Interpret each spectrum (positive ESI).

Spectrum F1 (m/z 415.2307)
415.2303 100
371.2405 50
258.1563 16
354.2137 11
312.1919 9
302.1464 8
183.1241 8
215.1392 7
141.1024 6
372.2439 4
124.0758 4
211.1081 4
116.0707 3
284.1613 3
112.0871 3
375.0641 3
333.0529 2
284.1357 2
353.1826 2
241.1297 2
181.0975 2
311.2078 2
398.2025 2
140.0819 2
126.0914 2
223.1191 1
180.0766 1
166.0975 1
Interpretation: Neutral losses: CO2 to 371.2405. Low-mass fragments fit 141.1024 C7H13N2O+, 124.0758 C7H10NO+, 116.0707 C5H10NO2+, 112.0871 C5H10N3+. Ranked ion formulas (unconfirmed): C17H31N6O6+ 0.32. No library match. Retention time: 88 s.

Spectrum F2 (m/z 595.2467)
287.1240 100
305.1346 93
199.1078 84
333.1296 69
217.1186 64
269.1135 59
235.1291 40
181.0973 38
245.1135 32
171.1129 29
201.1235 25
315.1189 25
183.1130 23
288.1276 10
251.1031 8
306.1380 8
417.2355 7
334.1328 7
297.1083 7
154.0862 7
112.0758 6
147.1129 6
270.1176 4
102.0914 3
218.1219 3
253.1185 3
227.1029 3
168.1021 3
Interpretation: Low-mass fragments fit 171.1129 C8H15N2O2+, 154.0862 C8H12NO2+, 147.1129 C6H15N2O2+, 112.0758 C6H10NO+. No formula scored well. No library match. Retention time: 94 s.

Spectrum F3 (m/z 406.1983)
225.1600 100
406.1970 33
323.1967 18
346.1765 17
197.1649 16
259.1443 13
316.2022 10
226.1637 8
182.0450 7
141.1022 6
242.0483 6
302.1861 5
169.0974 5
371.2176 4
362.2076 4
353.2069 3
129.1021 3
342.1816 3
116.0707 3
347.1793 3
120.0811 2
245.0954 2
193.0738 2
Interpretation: Neutral losses: C2H4O2 to 346.1765. Low-mass fragments fit 141.1022 C7H13N2O+. Ranked ion formulas (unconfirmed): C20H28N3O6+ 0.28. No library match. Retention time: 98 s.

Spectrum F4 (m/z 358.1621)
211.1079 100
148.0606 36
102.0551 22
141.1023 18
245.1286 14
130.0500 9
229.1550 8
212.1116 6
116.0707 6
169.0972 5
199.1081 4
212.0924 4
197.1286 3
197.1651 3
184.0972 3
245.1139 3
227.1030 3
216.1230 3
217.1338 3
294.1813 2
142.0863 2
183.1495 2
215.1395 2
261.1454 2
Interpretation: Tentative composition C15H24N3O7+. Retention time: 99 s.
Assigned peaks: 245.1286 C14H17N2O2+ (CH7NO5 lost); 229.1550 C11H21N2O3+ (C4H3NO4 lost); 211.1079 C10H15N2O3+ (C5H9NO4 lost); 199.1081 C9H15N2O3+ (C6H9NO4 lost); 169.0972 C8H13N2O2+ (C7H11NO5 lost); 148.0606 C5H10NO4+; 141.1023 C7H13N2O+; 130.0500 C5H8NO3+; 116.0707 C5H10NO2+; 102.0551 C4H8NO2+

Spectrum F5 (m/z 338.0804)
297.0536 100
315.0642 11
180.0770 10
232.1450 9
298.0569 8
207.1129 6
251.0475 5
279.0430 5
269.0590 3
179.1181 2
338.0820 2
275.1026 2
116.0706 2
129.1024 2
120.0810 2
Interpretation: Ranked ion formulas (unconfirmed): C14H16N3O5S+ 0.42. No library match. Retention time: 111 s.

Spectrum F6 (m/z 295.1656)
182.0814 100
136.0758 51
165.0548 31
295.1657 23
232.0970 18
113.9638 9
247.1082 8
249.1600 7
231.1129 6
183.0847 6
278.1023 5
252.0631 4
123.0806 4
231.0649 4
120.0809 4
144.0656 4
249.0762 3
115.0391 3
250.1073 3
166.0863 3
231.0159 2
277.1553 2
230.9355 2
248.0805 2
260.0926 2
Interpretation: [M+H]+ of C15H22N2O4; a weak lead is H-Tyr-Leu-OH, CC(C)CC(NC(=O)C(N)Cc1ccc(O)cc1)C(=O)O or something close to it. Retention time: 112 s.
Assigned peaks: 295.1657 C15H23N2O4+ (precursor); 249.1600 C14H21N2O2+ (CH2O2 lost); 247.1082 C13H15N2O3+ (C2H8O lost); 232.0970 C13H14NO3+ (C2H9NO lost); 231.1129 C13H15N2O2+ (C2H8O2 lost); 182.0814 C9H12NO3+ (C6H11NO lost); 165.0548 C9H9O3+ (C6H14N2O lost); 136.0758 C8H10NO+ (C7H13NO3 lost)

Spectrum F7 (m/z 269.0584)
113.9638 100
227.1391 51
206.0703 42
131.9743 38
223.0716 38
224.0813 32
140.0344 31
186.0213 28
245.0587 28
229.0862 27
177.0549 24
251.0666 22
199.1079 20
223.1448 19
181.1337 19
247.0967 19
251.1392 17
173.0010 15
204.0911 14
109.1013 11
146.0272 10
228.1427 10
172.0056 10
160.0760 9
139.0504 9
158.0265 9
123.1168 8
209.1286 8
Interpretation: Low-mass fragments fit 140.0344 C6H6NO3+, 139.0504 C6H7N2O2+, 109.1013 C8H13+. No formula scored well. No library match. Retention time: 137 s.

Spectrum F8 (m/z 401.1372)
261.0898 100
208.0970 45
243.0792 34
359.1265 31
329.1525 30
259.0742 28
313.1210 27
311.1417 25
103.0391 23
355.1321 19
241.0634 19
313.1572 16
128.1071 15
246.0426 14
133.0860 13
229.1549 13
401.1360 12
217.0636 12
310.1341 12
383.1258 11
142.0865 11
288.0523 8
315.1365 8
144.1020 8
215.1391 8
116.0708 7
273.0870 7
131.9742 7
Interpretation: Probably not a sample metabolite as such: iron adduct ion, FeC16H29N2O6+. Retention time: 137 s.

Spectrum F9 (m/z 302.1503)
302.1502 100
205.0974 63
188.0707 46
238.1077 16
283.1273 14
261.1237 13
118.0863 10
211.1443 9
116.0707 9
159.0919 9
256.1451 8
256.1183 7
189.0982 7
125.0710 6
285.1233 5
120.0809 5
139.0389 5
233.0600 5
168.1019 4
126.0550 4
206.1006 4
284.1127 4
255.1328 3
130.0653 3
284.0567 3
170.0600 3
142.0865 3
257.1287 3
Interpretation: [M+H]+ of C16H19N3O3; a weak lead is prolyltryptophan, O=C(O)C(Cc1c[nH]c2ccccc12)NC(=O)C1CCCN1 or something close to it. Retention time: 141 s.
Candidates for C16H19N3O3 [M+H]+, with the chance of each: prolyltryptophan, O=C(O)C(Cc1c[nH]c2ccccc12)NC(=O)C1CCCN1: 0.35; something else: 0.65
Assigned peaks: 302.1502 C16H20N3O3+ (precursor); 285.1233 C16H17N2O3+ (NH3 lost); 261.1237 C14H17N2O3+ (C2H3N lost); 257.1287 C15H17N2O2+ (CH3NO lost); 256.1451 C15H18N3O+ (CH2O2 lost); 205.0974 C11H13N2O2+ (C5H7NO lost); 188.0707 C11H10NO2+ (C5H10N2O lost); 170.0600 C11H8NO+ (C5H12N2O2 lost); 168.1019 C9H14NO2+ (C7H6N2O lost); 159.0919 C10H11N2+ (C6H9NO3 lost); 142.0865 C7H12NO2+ (C9H8N2O lost); 139.0389 C7H7O3+ (C9H13N3 lost); 130.0653 C9H8N+ (C7H12N2O3 lost); 126.0550 C6H8NO2+ (C10H12N2O lost); 125.0710 C6H9N2O+ (C10H11NO2 lost); 120.0809 C8H10N+ (C8H10N2O3 lost); 118.0863 C5H12NO2+ (C11H8N2O lost); 116.0707 C5H10NO2+ (C11H10N2O lost)

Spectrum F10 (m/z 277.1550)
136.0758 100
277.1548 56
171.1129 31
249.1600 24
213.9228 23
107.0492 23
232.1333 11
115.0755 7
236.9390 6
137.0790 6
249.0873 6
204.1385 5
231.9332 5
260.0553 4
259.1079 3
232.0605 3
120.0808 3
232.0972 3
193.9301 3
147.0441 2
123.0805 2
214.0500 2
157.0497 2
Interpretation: Likely Cyclo(Tyr-Leu), CC(C)CC1NC(=O)C(Cc2ccc(O)cc2)NC1=O or a close isomer (C15H20N2O3, [M+H]+). Retention time: 145 s.
Candidates for C15H20N2O3 [M+H]+, with the chance of each: Cyclo(Tyr-Leu), CC(C)CC1NC(=O)C(Cc2ccc(O)cc2)NC1=O: 0.50; CCC(C)C1NC(=O)C(Cc2ccc(O)cc2)NC1=O: 0.15; something else: 0.35
Assigned peaks: 277.1548 C15H21N2O3+ (precursor); 249.1600 C14H21N2O2+ (CO lost); 232.1333 C14H18NO2+ (CH3NO lost); 204.1385 C13H18NO+ (C2H3NO2 lost); 171.1129 C8H15N2O2+ (C7H6O lost); 136.0758 C8H10NO+ (C7H11NO2 lost); 115.0755 C6H11O2+ (C9H10N2O lost); 107.0492 C7H7O+ (C8H14N2O2 lost)

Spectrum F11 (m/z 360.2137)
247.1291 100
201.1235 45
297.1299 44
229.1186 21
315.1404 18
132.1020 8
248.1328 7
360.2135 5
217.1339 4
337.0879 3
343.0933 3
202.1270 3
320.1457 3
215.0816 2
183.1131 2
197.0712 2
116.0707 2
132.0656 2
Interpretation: [M+H]+ of C16H29N3O6; a weak lead is Leu-Asp-Ile, CCC(C)C(NC(=O)C(CC(=O)O)NC(=O)C(N)CC(C)C)C(=O)O or something close to it. Retention time: 148 s.
Assigned peaks: 360.2135 C16H30N3O6+ (precursor); 247.1291 C10H19N2O5+ (C6H11NO lost); 229.1186 C10H17N2O4+ (C6H13NO2 lost); 201.1235 C9H17N2O3+ (C7H13NO3 lost); 132.1020 C6H14NO2+

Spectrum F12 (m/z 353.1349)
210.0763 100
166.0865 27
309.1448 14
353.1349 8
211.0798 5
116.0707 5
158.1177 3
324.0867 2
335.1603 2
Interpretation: Tentatively Cc1cc2nc(C(=O)O)c(=O)n(CC(O)C(O)C(O)CO)c2cc1C (C16H20N2O7, [M+H]+). This scan alone may not settle the call. Retention time: 150 s.
Candidates for C16H20N2O7 [M+H]+, with the chance of each: Cc1cc2nc(C(=O)O)c(=O)n(CC(O)C(O)C(O)CO)c2cc1C: 0.60; something else: 0.40
Assigned peaks: 353.1349 C16H21N2O7+ (precursor); 309.1448 C15H21N2O5+ (CO2 lost); 210.0763 C10H12NO4+ (C6H9NO3 lost); 166.0865 C9H12NO2+ (C7H9NO5 lost); 116.0707 C5H10NO2+

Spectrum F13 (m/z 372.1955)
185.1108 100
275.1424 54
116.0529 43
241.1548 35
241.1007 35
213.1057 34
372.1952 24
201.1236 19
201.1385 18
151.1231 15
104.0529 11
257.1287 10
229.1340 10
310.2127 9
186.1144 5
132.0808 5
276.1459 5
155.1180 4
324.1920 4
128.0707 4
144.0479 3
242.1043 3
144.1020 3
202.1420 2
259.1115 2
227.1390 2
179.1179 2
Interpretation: C17H30N3O4S+; most likely C17H29N3O4S as [M+H]+. No structure assigned. This scan alone may not settle the call. Retention time: 156 s.
Assigned peaks: 372.1952 C17H30N3O4S+ (precursor); 324.1920 C16H26N3O4+ (CH4S lost); 310.2127 C16H28N3O3+ (CH2OS lost); 275.1424 C12H23N2O3S+ (C5H7NO lost); 257.1287 C15H17N2O2+ (C2H13NO2S lost); 241.1548 C12H21N2O3+ (C5H9NOS lost); 241.1007 C11H17N2O2S+ (C6H13NO2 lost); 229.1340 C14H17N2O+ (C3H13NO3S lost); 213.1057 C10H17N2OS+ (C7H13NO3 lost); 201.1385 C13H17N2+ (C4H13NO4S lost); 201.1236 C9H17N2O3+ (C8H13NOS lost); 185.1108 C9H17N2S+ (C8H13NO4 lost); 155.1180 C8H15N2O+; 151.1231 C9H15N2+; 132.0808 C9H10N+; 116.0529 C5H10NS+; 104.0529 C4H10NS+

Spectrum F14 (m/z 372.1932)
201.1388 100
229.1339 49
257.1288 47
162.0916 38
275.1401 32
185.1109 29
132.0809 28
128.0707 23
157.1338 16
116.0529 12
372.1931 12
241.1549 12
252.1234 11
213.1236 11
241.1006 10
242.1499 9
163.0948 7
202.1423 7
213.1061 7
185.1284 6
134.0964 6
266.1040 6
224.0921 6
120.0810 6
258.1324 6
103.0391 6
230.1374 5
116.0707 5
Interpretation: C20H26N3O4+; most likely C20H25N3O4 as [M+H]+. No structure assigned. This scan alone may not settle the call. Retention time: 158 s.
Assigned peaks: 372.1931 C20H26N3O4+ (precursor); 275.1401 C15H19N2O3+ (C5H7NO lost); 257.1288 C15H17N2O2+ (C5H9NO2 lost); 252.1234 C13H18NO4+ (C7H8N2 lost); 242.1499 C11H20N3O3+ (C9H6O lost); 241.1549 C12H21N2O3+ (C8H5NO lost); 241.1006 C19H13+ (CH13N3O4 lost); 229.1339 C14H17N2O+ (C6H9NO3 lost); 224.0921 C11H14NO4+ (C9H12N2 lost); 213.1236 C10H17N2O3+ (C10H9NO lost); 201.1388 C13H17N2+ (C7H9NO4 lost); 185.1284 C9H17N2O2+ (C11H9NO2 lost); 162.0916 C10H12NO+; 157.1338 C8H17N2O+; 134.0964 C9H12N+; 132.0809 C9H10N+; 128.0707 C6H10NO2+; 120.0810 C8H10N+; 116.0707 C5H10NO2+; 103.0391 C4H7O3+

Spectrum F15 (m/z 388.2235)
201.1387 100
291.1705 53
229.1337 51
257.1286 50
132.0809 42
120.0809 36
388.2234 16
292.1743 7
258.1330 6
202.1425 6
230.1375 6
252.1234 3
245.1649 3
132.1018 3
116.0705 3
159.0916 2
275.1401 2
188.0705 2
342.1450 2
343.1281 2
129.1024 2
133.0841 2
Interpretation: C21H30N3O4+; most likely C21H29N3O4 as [M+H]+. No structure assigned. Class: Carboxylic acids and derivatives. Retention time: 207 s.
Assigned peaks: 388.2234 C21H30N3O4+ (precursor); 291.1705 C16H23N2O3+ (C5H7NO lost); 257.1286 C15H17N2O2+ (C6H13NO2 lost); 229.1337 C14H17N2O+ (C7H13NO3 lost); 201.1387 C13H17N2+ (C8H13NO4 lost); 132.0809 C9H10N+; 120.0809 C8H10N+

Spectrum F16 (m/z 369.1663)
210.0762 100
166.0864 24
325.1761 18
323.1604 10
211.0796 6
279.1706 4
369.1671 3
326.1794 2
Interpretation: C17H25N2O7+; most likely C17H24N2O7 as [M+H]+. No structure assigned. Class: Carboxylic acids and derivatives. Retention time: 209 s.
Assigned peaks: 369.1671 C17H25N2O7+ (precursor); 325.1761 C16H25N2O5+ (CO2 lost); 323.1604 C16H23N2O5+ (CH2O2 lost); 279.1706 C15H23N2O3+ (C2H2O4 lost); 210.0762 C10H12NO4+ (C7H13NO3 lost); 166.0864 C9H12NO2+

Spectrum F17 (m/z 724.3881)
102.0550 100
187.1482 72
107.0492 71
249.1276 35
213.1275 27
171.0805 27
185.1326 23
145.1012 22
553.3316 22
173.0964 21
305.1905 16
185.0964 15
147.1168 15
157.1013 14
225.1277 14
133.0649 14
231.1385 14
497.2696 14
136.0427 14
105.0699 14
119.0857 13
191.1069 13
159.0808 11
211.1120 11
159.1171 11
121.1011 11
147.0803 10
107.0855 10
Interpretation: Low-mass fragments fit 159.1171 C12H15+, 157.1013 C12H13+, 147.1168 C11H15+, 145.1012 C11H13+, 121.1011 C9H13+, 119.0857 C9H11+, 107.0855 C8H11+, 107.0492 C7H7O+, 105.0699 C8H9+, 102.0550 C4H8NO2+. No formula scored well. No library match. Retention time: 268 s.

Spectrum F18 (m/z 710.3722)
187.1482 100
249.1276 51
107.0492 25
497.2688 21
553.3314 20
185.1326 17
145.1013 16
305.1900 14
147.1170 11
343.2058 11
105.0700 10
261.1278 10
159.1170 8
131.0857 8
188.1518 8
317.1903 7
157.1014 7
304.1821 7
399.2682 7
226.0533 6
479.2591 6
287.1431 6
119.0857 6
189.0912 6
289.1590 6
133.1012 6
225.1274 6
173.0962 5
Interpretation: Low-mass fragments fit 159.1170 C12H15+, 157.1014 C12H13+, 147.1170 C11H15+, 145.1013 C11H13+, 133.1012 C10H13+, 131.0857 C10H11+, 119.0857 C9H11+, 107.0492 C7H7O+, 105.0700 C8H9+. No formula scored well. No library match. Retention time: 279 s.

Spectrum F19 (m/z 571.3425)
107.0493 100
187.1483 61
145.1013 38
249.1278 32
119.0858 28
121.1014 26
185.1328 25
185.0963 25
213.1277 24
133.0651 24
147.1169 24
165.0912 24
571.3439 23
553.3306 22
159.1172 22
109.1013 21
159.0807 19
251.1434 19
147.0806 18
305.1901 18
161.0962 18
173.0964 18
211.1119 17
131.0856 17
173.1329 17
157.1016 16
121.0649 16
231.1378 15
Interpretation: Tentative composition C37H47O5+. Retention time: 379 s.
Assigned peaks: 571.3439 C37H47O5+ (precursor); 553.3306 C37H45O4+ (H2O lost); 305.1901 C22H25O+; 251.1434 C18H19O+; 249.1278 C18H17O+; 231.1378 C15H19O2+; 213.1277 C15H17O+; 211.1119 C15H15O+; 187.1483 C14H19+; 185.1328 C14H17+; 185.0963 C13H13O+; 173.1329 C13H17+; 173.0964 C12H13O+; 165.0912 C10H13O2+; 161.0962 C11H13O+; 159.1172 C12H15+; 159.0807 C11H11O+; 157.1016 C12H13+; 147.1169 C11H15+; 147.0806 C10H11O+; 145.1013 C11H13+; 133.0651 C9H9O+; 131.0856 C10H11+; 121.1014 C9H13+; 121.0649 C8H9O+; 119.0858 C9H11+; 109.1013 C8H13+; 107.0493 C7H7O+

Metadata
Source: Chitinophaga sp. YR627
Instrument: Q Exactive
Medium: R2A
Extract: methanol-water (1:1)
Strain: Chitinophaga sp. YR627
Material: culture supernatant
Method: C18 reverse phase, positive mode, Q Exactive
Data set: Populus trees 153 microbial isolates
